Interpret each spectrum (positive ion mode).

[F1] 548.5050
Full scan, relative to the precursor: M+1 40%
57.0708 | 665 C4H9+;
71.0863 | 497 C5H11+;
80.9486 | 221;
82.9455 | 163;
85.1019 | 374;
90.9773 | 351;
95.0862 | 176;
97.0071 | 357;
107.0497 | 8013 C7H7O+;
121.0651 | 328;
121.1014 | 124;
149.0600 | 10000 C9H9O2+;
158.9645 | 157;
163.1121 | 1069 C11H15O+;
167.0706 | 2898 C9H11O3+;
205.1228 | 509 C13H17O2+;
216.9233 | 396;
218.9199 | 408;
219.1752 | 209;
226.9518 | 303;
227.1282 | 1038;
419.3514 | 269
Result: [M+NH4]+ of C35H62O3; probably Irganox 1076, CCCCCCCCCCCCCCCCCCOC(=O)CCc1cc(C(C)(C)C)c(O)c(C(C)(C)C)c1 or a near isomer. RT 15.8 min. Energy setting: 27.5.
Structure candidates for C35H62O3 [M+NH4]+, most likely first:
  Irganox 1076, CCCCCCCCCCCCCCCCCCOC(=O)CCc1cc(C(C)(C)C)c(O)c(C(C)(C)C)c1, p=0.83
  not listed, p=0.17

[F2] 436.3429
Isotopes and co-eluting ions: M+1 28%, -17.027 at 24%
57.0707 | 2177 C4H9+;
71.0863 | 3381 C5H11+;
74.0972 | 663;
89.0602 | 736;
96.9224 | 2061;
97.0066 | 1810;
128.9542 | 544;
149.0236 | 10000 C8H5O3+;
164.9208 | 1914;
167.0344 | 3262 C8H7O4+;
191.0706 | 1661 C11H11O3+;
209.0815 | 2340 C11H13O4+;
218.0221 | 488;
232.9082 | 3254;
270.9590 | 378;
290.0121 | 430;
346.0254 | 426
Result: Tentatively Diisononyl phthalate, CC(C)CCCCCCOC(=O)c1ccccc1C(=O)OCCCCCCC(C)C or a related isomer (C26H42O4, [M+NH4]+). Likely class: Benzene and substituted derivatives. RT 15.8 min. Energy setting: 27.5.
Structure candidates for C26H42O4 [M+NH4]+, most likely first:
  Diisononyl phthalate, CC(C)CCCCCCOC(=O)c1ccccc1C(=O)OCCCCCCC(C)C, p=0.27
  3-O-pentadecyl 1-O-propyl benzene-1,3-dicarboxylate, CCCCCCCCCCCCCCCOC(=O)c1cccc(C(=O)OCCC)c1, p=0.03
  Dinonyl phthalate, CCCCCCCCCOC(=O)c1ccccc1C(=O)OCCCCCCCCC, p=0.03
  Octyl decyl phthalate, CCCCCCCCCCOC(=O)c1ccccc1C(=O)OCCCCCCCC, p=0.03
  not listed, p=0.64

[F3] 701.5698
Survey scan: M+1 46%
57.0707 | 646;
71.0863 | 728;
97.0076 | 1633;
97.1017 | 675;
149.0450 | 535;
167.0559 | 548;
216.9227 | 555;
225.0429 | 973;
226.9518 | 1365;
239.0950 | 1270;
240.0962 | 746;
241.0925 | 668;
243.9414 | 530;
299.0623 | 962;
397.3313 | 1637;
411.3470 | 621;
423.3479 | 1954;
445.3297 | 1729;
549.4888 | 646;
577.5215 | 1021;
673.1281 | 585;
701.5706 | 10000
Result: Ion formula C42H78NaO6+; adduct and structure open. This scan alone may not settle the call. RT 15.8 min. Energy setting: 27.5.

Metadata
Sample origin: Homo sapiens
Mass spectrometer: Thermo Q Exactive Orbitrap
This injection: method: hexane phase; reversed phase C18; positive mode; extract: hexane phase; strain: TERT-hWA; time: day 19; material: Adipocyte spheroids; treatment: adipogenic differentiation cocktail
Data set: Time-resolved lipidomics analysis of TERT-hWA adipocytes upon differentiation
Repository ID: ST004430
